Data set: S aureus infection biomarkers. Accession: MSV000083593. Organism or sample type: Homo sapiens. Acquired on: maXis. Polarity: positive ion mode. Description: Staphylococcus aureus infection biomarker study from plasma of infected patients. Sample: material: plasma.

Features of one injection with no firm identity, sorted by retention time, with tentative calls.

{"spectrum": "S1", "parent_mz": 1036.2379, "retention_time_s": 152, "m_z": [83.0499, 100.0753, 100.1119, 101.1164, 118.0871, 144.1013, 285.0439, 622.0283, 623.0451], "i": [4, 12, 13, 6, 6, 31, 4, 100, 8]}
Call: Fragments with one fitting formula: 118.0871 C5H12NO2+, 100.1119 C6H14N+. Formula: undetermined. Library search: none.

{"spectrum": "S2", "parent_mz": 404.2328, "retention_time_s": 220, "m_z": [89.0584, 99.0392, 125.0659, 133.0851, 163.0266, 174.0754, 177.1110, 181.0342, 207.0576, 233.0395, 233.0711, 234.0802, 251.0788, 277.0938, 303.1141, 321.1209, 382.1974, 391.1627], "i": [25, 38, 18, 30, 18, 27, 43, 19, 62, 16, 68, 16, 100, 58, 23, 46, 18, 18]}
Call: Fragments with one fitting formula: 89.0584 C4H9O2+. Formula: undetermined. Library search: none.

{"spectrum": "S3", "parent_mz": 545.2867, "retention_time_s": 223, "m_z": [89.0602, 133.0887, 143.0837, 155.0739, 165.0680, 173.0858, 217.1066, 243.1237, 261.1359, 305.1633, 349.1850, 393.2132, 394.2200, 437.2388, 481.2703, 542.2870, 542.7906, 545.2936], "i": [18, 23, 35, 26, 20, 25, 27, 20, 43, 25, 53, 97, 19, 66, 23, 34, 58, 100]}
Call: Neutral losses: CH2O2 + H2O to 481.2703. Fragments with one fitting formula: 89.0602 C4H9O2+. Formula: undetermined. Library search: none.

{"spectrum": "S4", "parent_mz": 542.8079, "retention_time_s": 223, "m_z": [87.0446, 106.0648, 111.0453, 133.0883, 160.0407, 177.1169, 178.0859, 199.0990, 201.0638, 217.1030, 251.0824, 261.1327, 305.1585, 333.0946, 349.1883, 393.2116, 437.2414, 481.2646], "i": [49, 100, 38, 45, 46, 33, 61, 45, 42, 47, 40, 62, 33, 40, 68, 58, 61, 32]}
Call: Fragments with one fitting formula: 111.0453 C6H7O2+, 87.0446 C4H7O2+. Formula: undetermined. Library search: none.

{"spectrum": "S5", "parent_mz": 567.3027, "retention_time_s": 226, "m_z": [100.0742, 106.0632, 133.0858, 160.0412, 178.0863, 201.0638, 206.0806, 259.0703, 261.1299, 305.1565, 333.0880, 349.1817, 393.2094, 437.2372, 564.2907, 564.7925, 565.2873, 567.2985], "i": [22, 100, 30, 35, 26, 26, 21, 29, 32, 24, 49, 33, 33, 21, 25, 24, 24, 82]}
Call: Formula: undetermined. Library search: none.

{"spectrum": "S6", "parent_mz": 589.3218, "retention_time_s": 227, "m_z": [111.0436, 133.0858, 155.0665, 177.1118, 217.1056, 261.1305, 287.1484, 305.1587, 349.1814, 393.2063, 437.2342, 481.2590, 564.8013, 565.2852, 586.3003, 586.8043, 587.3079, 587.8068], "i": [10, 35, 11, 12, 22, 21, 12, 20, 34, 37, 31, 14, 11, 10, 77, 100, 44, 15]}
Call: Formula: undetermined. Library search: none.

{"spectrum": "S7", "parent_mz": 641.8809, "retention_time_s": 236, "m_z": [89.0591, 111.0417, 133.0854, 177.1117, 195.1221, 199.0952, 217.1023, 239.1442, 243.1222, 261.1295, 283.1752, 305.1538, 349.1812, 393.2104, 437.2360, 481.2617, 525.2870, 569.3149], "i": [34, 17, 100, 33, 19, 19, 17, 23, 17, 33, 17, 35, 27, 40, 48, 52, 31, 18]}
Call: Fragments with one fitting formula: 89.0591 C4H9O2+. Formula: undetermined. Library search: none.

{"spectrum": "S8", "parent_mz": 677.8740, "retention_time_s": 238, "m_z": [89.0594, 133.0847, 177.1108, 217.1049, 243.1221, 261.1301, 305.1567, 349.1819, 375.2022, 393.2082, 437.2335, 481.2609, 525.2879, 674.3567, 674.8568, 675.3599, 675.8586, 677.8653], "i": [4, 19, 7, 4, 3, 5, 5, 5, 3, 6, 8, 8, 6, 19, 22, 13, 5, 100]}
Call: Fragments with one fitting formula: 89.0594 C4H9O2+. Formula: undetermined. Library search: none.

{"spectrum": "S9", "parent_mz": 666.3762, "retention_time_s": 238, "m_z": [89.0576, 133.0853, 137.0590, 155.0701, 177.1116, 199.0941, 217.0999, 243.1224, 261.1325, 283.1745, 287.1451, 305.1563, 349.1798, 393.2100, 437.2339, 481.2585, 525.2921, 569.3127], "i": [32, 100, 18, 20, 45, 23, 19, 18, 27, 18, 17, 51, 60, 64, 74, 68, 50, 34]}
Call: Fragments with one fitting formula: 89.0576 C4H9O2+. Formula: undetermined. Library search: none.

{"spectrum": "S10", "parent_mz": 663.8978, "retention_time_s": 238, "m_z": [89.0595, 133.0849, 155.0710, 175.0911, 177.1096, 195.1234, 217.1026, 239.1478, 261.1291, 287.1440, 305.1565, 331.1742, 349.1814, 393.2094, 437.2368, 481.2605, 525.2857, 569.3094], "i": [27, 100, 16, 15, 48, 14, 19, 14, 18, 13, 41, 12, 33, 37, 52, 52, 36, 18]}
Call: Fragments with one fitting formula: 89.0595 C4H9O2+. Formula: undetermined. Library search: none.

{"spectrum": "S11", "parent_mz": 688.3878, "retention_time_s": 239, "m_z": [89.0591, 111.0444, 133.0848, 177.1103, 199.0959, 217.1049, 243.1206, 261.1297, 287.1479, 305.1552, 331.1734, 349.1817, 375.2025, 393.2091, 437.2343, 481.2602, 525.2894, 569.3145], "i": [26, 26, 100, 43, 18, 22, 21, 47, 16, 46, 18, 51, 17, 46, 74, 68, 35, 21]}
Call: Fragments with one fitting formula: 89.0591 C4H9O2+. Candidate ion formulas, none certain: C34H58NO13+ (100% of fragment height). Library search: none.

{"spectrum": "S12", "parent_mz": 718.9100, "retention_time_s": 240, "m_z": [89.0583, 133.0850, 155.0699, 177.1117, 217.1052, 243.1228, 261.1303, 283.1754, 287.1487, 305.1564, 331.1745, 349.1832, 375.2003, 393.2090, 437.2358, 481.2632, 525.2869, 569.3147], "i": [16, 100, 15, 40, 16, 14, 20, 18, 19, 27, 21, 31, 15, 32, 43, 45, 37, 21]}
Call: Fragments with one fitting formula: 89.0583 C4H9O2+. Formula: undetermined. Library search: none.

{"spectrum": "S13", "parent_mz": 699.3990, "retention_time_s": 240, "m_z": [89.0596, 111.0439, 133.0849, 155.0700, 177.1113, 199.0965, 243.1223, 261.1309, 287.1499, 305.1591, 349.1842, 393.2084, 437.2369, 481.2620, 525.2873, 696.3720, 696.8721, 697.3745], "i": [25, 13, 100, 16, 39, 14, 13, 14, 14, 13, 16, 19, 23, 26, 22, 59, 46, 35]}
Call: Fragments with one fitting formula: 89.0596 C4H9O2+. Formula: undetermined. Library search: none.

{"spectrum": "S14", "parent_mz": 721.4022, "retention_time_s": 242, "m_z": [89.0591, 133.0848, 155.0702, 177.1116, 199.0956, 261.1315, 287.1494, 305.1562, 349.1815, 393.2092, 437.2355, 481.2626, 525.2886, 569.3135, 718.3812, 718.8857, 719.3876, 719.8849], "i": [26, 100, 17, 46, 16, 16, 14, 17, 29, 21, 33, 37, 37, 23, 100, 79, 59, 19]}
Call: Fragments with one fitting formula: 89.0591 C4H9O2+. Formula: undetermined. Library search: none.

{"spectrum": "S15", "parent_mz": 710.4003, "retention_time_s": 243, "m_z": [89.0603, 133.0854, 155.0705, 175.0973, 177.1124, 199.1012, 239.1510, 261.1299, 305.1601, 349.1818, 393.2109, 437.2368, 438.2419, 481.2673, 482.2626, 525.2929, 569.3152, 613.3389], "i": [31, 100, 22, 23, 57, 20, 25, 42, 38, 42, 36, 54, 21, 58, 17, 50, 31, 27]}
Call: Fragments with one fitting formula: 89.0603 C4H9O2+. Candidate ion formulas, none certain: C33H60NO15+ (96% of fragment height). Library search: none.

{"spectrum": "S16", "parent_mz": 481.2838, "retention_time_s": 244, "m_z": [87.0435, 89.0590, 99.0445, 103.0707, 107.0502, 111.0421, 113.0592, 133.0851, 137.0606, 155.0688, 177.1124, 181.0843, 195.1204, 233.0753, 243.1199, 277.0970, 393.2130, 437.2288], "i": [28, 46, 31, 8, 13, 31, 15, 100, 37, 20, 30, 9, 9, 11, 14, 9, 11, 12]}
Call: Fragments with one fitting formula: 89.0590 C4H9O2+, 87.0435 C4H7O2+. Formula: undetermined. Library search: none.

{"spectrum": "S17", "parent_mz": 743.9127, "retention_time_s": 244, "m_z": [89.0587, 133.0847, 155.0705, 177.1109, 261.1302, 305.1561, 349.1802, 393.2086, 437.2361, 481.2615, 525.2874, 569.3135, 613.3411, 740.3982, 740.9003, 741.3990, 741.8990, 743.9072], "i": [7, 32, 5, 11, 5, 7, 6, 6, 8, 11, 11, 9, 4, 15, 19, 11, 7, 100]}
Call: Fragments with one fitting formula: 89.0587 C4H9O2+. Formula: undetermined. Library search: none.

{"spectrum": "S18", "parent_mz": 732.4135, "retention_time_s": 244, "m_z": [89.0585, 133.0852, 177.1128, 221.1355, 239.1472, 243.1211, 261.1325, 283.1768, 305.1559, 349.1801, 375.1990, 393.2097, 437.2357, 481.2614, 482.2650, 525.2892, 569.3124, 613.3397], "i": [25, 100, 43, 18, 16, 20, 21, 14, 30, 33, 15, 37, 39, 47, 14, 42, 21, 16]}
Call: Fragments with one fitting formula: 89.0585 C4H9O2+. Candidate ion formulas, none certain: C36H62NO14+ (100% of fragment height); C43H58NO9+ (100% of fragment height). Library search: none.

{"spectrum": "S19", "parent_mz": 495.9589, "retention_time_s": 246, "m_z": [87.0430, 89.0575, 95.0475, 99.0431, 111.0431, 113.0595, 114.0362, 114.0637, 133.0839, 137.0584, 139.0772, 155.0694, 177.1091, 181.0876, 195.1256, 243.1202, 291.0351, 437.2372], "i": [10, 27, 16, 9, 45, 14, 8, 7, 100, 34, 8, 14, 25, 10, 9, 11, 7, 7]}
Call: Fragments with one fitting formula: 89.0575 C4H9O2+, 87.0430 C4H7O2+. Formula: undetermined. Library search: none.

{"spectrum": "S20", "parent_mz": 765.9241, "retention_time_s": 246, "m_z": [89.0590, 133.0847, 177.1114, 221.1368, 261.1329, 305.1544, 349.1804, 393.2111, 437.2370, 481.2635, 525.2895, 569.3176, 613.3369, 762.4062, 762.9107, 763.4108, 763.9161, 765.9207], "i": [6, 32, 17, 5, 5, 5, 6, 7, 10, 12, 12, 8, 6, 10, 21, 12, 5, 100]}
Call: Fragments with one fitting formula: 89.0590 C4H9O2+. Formula: undetermined. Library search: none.

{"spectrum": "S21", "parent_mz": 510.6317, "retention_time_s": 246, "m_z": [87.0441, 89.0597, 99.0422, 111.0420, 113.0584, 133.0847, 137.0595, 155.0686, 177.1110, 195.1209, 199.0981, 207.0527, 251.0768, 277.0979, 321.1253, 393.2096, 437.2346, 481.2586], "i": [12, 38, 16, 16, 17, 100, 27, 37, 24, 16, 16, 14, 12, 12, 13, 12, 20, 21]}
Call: Fragments with one fitting formula: 89.0597 C4H9O2+, 87.0441 C4H7O2+. Formula: undetermined. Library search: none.

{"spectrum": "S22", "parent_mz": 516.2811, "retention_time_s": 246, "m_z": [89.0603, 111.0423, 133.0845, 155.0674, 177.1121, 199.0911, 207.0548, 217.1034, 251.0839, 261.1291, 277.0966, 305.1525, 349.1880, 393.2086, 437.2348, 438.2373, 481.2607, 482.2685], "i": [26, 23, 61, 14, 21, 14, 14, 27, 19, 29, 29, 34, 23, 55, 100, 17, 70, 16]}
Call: Fragments with one fitting formula: 89.0603 C4H9O2+. Formula: undetermined. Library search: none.

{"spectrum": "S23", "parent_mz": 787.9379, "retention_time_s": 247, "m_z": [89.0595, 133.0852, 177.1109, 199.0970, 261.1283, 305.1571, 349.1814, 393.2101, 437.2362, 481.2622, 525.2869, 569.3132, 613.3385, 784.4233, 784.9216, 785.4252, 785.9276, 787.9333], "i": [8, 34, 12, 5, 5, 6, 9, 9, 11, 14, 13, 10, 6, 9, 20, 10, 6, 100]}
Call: Fragments with one fitting formula: 89.0595 C4H9O2+. Formula: undetermined. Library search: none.

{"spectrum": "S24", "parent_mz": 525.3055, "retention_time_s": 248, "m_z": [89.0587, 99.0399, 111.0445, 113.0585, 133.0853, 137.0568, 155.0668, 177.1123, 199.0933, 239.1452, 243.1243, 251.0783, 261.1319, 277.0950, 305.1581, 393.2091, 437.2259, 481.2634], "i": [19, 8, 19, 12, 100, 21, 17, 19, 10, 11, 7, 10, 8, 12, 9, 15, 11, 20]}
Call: Fragments with one fitting formula: 89.0587 C4H9O2+. Formula: undetermined. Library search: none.

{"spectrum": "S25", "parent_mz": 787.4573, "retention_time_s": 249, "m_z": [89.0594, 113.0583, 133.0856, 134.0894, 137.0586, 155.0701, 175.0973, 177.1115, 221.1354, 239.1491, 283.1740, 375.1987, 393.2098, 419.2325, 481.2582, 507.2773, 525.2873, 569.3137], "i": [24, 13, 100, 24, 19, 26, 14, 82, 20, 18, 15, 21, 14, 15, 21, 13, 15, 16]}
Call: Fragments with one fitting formula: 89.0594 C4H9O2+. Formula: undetermined. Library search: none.
